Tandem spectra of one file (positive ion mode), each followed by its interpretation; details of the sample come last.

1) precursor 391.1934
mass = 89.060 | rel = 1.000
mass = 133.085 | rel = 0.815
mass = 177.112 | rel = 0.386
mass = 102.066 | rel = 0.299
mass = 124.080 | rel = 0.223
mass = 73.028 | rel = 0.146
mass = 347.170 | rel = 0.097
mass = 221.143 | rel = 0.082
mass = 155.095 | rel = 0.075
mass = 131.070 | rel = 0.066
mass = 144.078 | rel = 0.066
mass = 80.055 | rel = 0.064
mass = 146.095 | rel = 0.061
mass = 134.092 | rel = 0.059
Small ions: 89.060 C4H9O2+, 73.028 C3H5O2+. No confident formula. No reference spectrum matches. RT 3.6 min.

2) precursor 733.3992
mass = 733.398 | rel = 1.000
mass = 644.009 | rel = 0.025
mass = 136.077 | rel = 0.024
Composition C34H62NaO15+; not identified further. This ion alone may not settle the call. RT 4.6 min.

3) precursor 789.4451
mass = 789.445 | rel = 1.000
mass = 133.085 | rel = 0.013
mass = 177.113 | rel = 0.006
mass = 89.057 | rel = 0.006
Likely HO-PEG17-OH, OCCOCCOCCOCCOCCOCCOCCOCCOCCOCCOCCOCCOCCOCCOCCOCCOCCO (C34H70O18, [M+Na]+). Class: Organooxygen compounds. This ion alone may not settle the call. RT 3.7 min.
Peaks:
m/z 133.085 C6H13O3+ (piece *CCOCCOCCO)
m/z 789.445 precursor

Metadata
Source: Homo sapiens
Mass spectrometer: maXis
Preparation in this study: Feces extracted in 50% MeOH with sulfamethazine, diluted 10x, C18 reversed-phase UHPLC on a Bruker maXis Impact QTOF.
Sample: material: feces; extract: 50% methanol; method: C18 RP-UHPLC, Bruker maXis Impact; clinical group: HIV infection with opioid and methamphetamine addiction; treatment: with buffer
Study: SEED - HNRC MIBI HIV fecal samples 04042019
Keywords: CMI, SEED, HIV, fecal, Human
Accession: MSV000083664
